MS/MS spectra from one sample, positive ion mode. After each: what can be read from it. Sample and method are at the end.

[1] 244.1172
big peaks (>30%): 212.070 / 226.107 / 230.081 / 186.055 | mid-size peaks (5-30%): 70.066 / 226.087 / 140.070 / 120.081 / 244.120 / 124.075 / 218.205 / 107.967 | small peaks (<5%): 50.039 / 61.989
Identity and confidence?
Precursor loses H2O to 226.107. Tentative composition C11H18NO5+. A better scan would help confirm this. RT = 2.1 min

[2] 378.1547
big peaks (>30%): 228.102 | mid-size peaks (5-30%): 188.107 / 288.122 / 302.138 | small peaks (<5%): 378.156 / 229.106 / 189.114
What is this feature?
Formula candidates: C19H24NO7+ (94% of fragment height). RT = 1.8 min

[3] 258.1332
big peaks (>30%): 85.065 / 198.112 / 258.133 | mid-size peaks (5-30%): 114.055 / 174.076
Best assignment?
Precursor loses C2H4O2 to 198.112. Tentative composition C12H20NO5+. RT = 2.3 min

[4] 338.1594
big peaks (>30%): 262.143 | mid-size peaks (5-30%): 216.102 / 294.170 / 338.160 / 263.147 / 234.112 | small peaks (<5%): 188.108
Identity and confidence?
Precursor loses CO2 to 294.170. Tentative composition C17H24NO6+. RT = 1.8 min

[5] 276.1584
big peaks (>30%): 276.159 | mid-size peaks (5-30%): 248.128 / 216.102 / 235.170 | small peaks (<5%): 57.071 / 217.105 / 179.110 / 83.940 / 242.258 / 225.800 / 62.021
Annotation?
Precursor loses C2H4 to 248.128. Small ions: 57.071 C4H9+. RT = 2.0 min

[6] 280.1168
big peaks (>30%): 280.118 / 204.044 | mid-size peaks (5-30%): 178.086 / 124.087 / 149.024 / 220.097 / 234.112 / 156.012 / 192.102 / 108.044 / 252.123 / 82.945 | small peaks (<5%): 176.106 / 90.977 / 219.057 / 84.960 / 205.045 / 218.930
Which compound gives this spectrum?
Precursor loses CO to 252.123, CH2O2 to 234.112, C2H4O2 to 220.097. RT = 2.3 min

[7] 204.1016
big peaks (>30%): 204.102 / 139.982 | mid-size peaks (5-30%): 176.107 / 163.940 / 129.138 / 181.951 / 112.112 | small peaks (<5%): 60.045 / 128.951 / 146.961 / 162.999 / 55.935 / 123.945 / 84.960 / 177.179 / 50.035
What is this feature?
Precursor loses CO to 176.107. Tentative composition C12H14NO2+. RT = 1.9 min

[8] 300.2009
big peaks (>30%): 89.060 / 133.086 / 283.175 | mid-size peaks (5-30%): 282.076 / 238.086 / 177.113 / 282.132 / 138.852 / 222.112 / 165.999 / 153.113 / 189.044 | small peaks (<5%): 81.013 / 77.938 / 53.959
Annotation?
Precursor loses NH3 to 283.175. [M+NH4]+ of C12H26O7, probably Hexaethylene glycol, OCCOCCOCCOCCOCCOCCO. Class: Organooxygen compounds. A better scan would help confirm this. RT = 1.7 min.
Structure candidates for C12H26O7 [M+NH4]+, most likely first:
- Hexaethylene glycol, OCCOCCOCCOCCOCCOCCO (89%)
- other (11%)

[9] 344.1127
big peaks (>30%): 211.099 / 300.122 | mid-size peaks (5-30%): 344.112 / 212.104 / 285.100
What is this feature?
Precursor loses CO2 to 300.122. Formula candidates: C18H18NO6+ (90% of fragment height). If right, neutral C18H17NO6, [M+H]+. RT = 1.5 min

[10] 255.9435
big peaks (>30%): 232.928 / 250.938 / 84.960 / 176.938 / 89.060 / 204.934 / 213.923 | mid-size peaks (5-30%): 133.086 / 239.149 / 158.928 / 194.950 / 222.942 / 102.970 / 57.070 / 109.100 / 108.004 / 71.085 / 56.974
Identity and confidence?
Likely inorganic or metal-containing ion. RT = 1.5 min

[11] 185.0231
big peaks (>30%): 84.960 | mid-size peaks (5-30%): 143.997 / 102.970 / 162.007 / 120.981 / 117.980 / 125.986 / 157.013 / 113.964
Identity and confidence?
Likely calcium adduct ion: CaC5H9N2O3+. RT = 2.1 min

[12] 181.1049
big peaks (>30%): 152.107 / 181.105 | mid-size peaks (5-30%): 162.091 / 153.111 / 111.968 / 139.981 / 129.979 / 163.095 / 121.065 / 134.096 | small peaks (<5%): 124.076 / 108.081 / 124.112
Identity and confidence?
Composition C10H14NO2+; not identified further. What was isolated is the M+1 isotope of that ion. RT = 1.9 min

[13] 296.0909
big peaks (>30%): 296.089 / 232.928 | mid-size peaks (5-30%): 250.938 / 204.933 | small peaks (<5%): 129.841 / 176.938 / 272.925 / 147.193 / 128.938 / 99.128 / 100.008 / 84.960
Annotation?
Likely inorganic or metal-containing ion. RT = 2.2 min

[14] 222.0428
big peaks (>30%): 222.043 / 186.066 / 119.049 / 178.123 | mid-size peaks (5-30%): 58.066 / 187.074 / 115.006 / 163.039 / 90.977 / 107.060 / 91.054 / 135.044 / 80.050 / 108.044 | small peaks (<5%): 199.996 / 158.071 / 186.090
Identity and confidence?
Precursor loses HCl to 186.066. C10H9ClN3O+; most likely C10H8ClN3O as [M+H]+. No structure assigned. RT = 2.0 min

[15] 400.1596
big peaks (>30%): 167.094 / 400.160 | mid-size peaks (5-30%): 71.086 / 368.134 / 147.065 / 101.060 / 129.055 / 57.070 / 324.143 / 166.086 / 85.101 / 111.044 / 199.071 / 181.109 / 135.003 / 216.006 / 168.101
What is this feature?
Precursor loses CH4O to 368.134. Tentative composition C18H26NO9+. RT = 2.2 min

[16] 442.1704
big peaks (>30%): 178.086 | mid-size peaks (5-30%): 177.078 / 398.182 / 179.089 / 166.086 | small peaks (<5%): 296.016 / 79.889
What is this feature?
Precursor loses CO2 to 398.182. Tentative composition C20H28NO10+. RT = 2.2 min

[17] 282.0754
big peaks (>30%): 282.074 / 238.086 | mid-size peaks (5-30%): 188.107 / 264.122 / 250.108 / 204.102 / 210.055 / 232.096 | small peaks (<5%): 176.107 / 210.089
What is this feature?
Precursor loses CO2 to 238.086. Tentative composition C16H12NO4+. RT = 1.6 min

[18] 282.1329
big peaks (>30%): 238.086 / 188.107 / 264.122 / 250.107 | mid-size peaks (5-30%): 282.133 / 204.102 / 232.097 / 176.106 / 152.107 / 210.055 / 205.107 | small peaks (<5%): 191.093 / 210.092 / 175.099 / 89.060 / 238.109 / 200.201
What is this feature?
Precursor loses H2O to 264.122, CH4O to 250.107. C14H20NO5+; most likely C14H19NO5 as [M+H]+. No structure assigned. RT = 1.5 min

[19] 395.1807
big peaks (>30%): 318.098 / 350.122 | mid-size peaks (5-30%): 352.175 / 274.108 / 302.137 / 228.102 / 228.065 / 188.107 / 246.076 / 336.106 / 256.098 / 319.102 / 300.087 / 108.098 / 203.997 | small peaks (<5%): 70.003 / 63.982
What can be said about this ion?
Precursor loses HNCO to 352.175, C2H7N to 350.122. RT = 1.5 min

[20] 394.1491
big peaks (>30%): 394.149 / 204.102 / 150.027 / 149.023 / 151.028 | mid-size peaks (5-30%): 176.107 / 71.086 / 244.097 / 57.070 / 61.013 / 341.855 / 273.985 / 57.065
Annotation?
Small ions: 71.086 C5H11+, 57.070 C4H9+. RT = 1.9 min

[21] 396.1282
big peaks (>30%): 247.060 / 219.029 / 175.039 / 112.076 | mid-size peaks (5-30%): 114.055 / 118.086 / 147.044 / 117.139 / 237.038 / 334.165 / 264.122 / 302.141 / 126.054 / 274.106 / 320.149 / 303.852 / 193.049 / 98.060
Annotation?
Small ions: 118.086 C5H12NO2+, 114.055 C5H8NO2+. Formula candidates: C18H22NO9+ (82% of fragment height). RT = 2.4 min

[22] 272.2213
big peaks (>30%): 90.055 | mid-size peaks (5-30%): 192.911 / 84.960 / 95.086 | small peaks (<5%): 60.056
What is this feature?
[M+H]+ of C15H29NO3; a weak lead is 2-(dodecanoylamino)propanoic acid, CCCCCCCCCCCC(=O)NC(C)C(=O)O or something close to it. Class: Carboxylic acids and derivatives. RT = 1.6 min

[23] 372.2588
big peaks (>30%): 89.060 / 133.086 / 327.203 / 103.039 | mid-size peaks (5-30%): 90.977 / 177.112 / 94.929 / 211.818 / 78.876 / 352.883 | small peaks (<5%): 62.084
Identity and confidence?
Precursor loses C2H7N to 327.203. C16H38NO8+; most likely C16H34O8 as [M+NH4]+. No structure assigned. Class: Organooxygen compounds. RT = 2.3 min.
Structure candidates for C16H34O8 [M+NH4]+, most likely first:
- CCOCCOCCOCCOCCOCCOCCOCCO (30%)
- CCC(O)COCCOCCOCCOCCOCCOCCO (5%)
- other (65%)

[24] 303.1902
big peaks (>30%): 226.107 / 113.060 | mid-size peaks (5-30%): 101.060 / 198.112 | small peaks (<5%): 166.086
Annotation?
Formula candidates: C14H27N2O5+ (94% of fragment height). If right, neutral C14H26N2O5, [M+H]+. RT = 1.6 min

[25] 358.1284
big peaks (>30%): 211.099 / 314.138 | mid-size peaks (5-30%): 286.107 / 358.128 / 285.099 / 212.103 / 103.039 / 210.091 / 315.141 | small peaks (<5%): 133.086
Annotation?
Precursor loses CO2 to 314.138. Small ions: 103.039 C4H7O3+. RT = 2.3 min

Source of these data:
Acquired on: Q Exactive
Preparation in this study: Fecal samples (200 mg in 1 ml) extracted and analysed by C18 reversed-phase UHPLC on a Thermo Q Exactive in positive mode.
Method: C18 RP UHPLC positive, Q Exactive
Run type: standard
Material: standard mix
Data set: Neurogerm Core buffer-stored samples.
